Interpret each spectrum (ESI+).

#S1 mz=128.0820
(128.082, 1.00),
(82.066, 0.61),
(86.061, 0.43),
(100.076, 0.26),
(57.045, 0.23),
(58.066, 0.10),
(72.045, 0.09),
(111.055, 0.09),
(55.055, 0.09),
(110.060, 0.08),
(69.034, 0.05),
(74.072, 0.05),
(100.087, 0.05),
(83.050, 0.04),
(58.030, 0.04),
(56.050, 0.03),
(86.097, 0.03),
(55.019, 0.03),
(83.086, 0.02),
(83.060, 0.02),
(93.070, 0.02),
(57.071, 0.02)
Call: Composition C5H10N3O+; not identified further. Estimated probability 0.98. tR 7.4 min.
Fragment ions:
m/z 55.019 C3H3O+ loss of C2H7N3
m/z 55.055 C4H7+ loss of CH3N3O
m/z 56.050 C3H6N+ loss of C2H4N2O
m/z 57.045 C2H5N2+ loss of C3H5NO
m/z 58.030 C2H4NO+ loss of C3H6N2
m/z 58.066 C3H8N+ loss of C2H2N2O
m/z 69.034 C4H5O+ loss of CH5N3
m/z 72.045 C3H6NO+ loss of C2H4N2
m/z 86.061 C4H8NO+ loss of CH2N2
m/z 100.087 C4H10N3+ loss of CO
m/z 111.055 C5H7N2O+ loss of NH3
m/z 128.082 precursor

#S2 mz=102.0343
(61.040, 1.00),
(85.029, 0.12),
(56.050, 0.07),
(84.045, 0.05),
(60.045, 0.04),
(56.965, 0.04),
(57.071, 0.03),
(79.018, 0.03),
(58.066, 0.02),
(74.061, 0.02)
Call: No annotation. tR 7.3 min.

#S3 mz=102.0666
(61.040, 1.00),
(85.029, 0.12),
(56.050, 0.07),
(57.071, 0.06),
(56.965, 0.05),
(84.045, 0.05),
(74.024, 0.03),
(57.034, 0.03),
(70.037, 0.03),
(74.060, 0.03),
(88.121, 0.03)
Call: Best ion formula, uncertain: C3H8N3O+. Estimated probability 0.84. tR 7.3 min.

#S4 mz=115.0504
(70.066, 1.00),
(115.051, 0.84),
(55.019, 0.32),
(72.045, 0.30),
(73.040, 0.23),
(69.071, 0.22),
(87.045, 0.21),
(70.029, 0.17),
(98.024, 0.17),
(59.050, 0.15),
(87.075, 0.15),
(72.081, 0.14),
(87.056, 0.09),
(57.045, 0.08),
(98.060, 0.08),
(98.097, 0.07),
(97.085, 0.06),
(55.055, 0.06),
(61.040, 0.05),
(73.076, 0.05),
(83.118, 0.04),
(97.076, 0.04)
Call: C4H7N2O2+; most likely C4H6N2O2 as [M+H]+. No structure assigned. tR 7.2 min.

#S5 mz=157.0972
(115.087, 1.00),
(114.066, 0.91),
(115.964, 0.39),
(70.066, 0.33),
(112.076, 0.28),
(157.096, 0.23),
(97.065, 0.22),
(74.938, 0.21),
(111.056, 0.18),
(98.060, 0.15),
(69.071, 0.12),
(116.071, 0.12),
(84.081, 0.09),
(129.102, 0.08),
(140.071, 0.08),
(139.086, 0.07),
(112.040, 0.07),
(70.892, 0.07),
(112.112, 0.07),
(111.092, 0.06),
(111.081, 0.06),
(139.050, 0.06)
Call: C7H13N2O2+; most likely C7H12N2O2 as [M+H]+. No structure assigned. Estimated probability 0.82. tR 7.3 min.
Fragment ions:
m/z 69.071 C5H9+ loss of C2H4N2O2
m/z 70.066 C4H8N+ loss of C3H5NO2
m/z 84.081 C5H10N+ loss of C2H3NO2
m/z 97.065 C6H9O+ loss of CH4N2O
m/z 98.060 C5H8NO+ loss of C2H5NO
m/z 111.056 C5H7N2O+ loss of C2H6O
m/z 111.092 C6H11N2+ loss of CH2O2
m/z 112.040 C5H6NO2+ loss of C2H7N
m/z 112.076 C6H10NO+ loss of CH3NO
m/z 115.087 C5H11N2O+ loss of C2H2O
m/z 116.071 C5H10NO2+ loss of C2H3N
m/z 129.102 C6H13N2O+ loss of CO
m/z 139.086 C7H11N2O+ loss of H2O
m/z 140.071 C7H10NO2+ loss of NH3
m/z 157.096 precursor

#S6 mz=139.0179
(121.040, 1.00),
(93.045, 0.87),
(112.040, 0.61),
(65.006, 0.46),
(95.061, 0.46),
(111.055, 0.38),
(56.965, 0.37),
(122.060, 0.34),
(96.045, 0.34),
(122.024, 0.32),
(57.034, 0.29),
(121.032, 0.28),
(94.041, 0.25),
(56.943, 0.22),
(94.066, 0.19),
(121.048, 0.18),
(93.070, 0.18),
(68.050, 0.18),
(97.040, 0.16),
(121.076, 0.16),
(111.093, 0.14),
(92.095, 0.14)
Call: Fragments with one fitting formula: 57.034 C3H5O+. tR 7.1 min.

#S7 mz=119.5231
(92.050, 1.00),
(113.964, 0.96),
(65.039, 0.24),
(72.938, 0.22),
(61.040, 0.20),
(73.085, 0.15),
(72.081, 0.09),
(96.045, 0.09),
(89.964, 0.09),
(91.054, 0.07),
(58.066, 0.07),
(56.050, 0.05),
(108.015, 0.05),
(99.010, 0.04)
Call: Unknown. tR 7.2 min.

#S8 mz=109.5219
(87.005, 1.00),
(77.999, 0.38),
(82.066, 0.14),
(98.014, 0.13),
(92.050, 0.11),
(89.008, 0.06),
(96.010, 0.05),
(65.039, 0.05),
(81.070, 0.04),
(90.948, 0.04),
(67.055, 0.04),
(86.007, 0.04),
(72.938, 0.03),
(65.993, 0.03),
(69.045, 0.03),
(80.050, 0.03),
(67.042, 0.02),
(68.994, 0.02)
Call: Unassigned. tR 7.1 min.

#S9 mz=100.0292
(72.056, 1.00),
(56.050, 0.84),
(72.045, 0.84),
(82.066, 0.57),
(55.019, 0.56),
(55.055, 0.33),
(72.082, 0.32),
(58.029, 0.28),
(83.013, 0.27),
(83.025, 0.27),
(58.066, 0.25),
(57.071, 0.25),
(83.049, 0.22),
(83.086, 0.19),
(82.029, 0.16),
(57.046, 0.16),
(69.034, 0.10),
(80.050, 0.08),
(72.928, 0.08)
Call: Fragments with one fitting formula: 83.025 C3H3N2O+, 58.029 C2H4NO+, 55.019 C3H3O+. tR 7.3 min.

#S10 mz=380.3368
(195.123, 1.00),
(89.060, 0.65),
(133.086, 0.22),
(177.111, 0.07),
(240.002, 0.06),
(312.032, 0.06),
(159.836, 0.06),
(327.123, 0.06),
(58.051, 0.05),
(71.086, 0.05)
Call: [M+NH4]+ of C20H42O5; a weak lead is 3,6,9,12-Tetraoxatetracosan-1-ol, CCCCCCCCCCCCOCCOCCOCCOCCO or something close to it. Estimated probability 0.68. tR 7.2 min.
Fragment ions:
m/z 71.086 C5H11+
m/z 195.123 C8H19O5+ loss of C12H27N
Structure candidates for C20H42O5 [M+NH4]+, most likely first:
3,6,9,12-Tetraoxatetracosan-1-ol, CCCCCCCCCCCCOCCOCCOCCOCCO (0.68)
2-[2-[2-(2-dodecan-2-yloxyethoxy)ethoxy]ethoxy]ethanol, CCCCCCCCCCC(C)OCCOCCOCCOCCO (0.09)
2-[2-[2-(2-dodecan-3-yloxyethoxy)ethoxy]ethoxy]ethanol, CCCCCCCCCC(CC)OCCOCCOCCOCCO (0.06)
other (0.17)

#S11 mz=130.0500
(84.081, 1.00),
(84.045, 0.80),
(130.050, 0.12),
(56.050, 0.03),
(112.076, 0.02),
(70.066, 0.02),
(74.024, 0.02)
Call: Composition C5H8NO3+; not identified further. tR 7.2 min.

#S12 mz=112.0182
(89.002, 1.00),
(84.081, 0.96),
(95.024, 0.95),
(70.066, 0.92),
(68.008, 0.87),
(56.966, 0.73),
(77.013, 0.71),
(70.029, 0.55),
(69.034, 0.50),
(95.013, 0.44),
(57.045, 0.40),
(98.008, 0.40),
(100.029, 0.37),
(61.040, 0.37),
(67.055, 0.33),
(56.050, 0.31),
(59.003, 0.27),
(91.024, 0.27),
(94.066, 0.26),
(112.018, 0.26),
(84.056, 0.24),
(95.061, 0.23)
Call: Unknown. tR 7.2 min.

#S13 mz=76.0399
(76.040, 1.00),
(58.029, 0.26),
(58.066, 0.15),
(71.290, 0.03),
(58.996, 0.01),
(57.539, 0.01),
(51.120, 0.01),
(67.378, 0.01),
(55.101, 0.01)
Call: C2H6NO2+; most likely C2H5NO2 as [M+H]+. No structure assigned. Class: Carboxylic acids and derivatives. Estimated probability 0.99. tR 7.2 min.
Fragment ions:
m/z 58.029 C2H4NO+ loss of H2O
m/z 76.040 precursor
Structure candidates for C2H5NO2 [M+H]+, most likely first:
Glycine, NCC(=O)O (0.39)
2-hydroxyacetamide, NC(=O)CO (0.03)
other (0.58)

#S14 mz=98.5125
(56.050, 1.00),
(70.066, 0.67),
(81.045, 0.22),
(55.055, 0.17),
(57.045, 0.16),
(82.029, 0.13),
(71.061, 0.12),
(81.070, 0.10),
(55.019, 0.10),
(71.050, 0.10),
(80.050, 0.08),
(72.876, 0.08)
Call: Unassigned. tR 7.1 min.

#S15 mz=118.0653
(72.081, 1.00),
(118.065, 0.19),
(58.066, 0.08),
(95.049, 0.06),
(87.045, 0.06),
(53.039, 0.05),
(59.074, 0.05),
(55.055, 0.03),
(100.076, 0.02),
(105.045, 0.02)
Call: Composition C8H8N+; not identified further. Some main peaks are unassigned, so the spectrum may be mixed. tR 7.4 min.

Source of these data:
Instrument: Q Exactive Plus
Study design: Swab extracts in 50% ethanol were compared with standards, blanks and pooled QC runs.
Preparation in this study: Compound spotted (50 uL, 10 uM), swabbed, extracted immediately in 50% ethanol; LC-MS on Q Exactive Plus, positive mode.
Material: carnitine standard
Method: positive mode, Q Exactive Plus
Run type: standard
Dataset: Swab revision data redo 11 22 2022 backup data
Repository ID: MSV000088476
